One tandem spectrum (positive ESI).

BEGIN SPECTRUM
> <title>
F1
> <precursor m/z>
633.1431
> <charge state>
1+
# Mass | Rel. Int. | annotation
633.1419 | 100 | C27H30NaO16+ precursor
331.1000 | 38 | C12H20NaO9+
335.0107 | 16 | 
423.7275 | 7 | 
467.8600 | 6 | 
555.3123 | 5 | 
308.3527 | 5 | 
105.0362 | 4 | 
59.9125 | 4 | 
END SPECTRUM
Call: Tentatively RUTIN, CC1OC(OCC2OC(Oc3c(-c4ccc(O)c(O)c4)oc4cc(O)cc(O)c4c3=O)C(O)C(O)C2O)C(O)C(O)C1O or a related isomer (C27H30O16, [M+Na]+). Class: Flavonoids. Estimated probability 0.63. RT = 4.4 min.
Structure candidates for C27H30O16 [M+Na]+, most likely first: CC1OC(OCC2COC(O)(Oc3c(-c4ccc(O)c(O)c4)oc4cc(O)cc(O)c4c3=O)C(O)C2O)C(O)C(O)C1O 18%; RUTIN, CC1OC(OCC2OC(Oc3c(-c4ccc(O)c(O)c4)oc4cc(O)cc(O)c4c3=O)C(O)C(O)C2O)C(O)C(O)C1O 10%; not listed 72%

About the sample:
Source: Coreopsis lanceolata
Mass spectrometer: Orbitrap Fusion
Run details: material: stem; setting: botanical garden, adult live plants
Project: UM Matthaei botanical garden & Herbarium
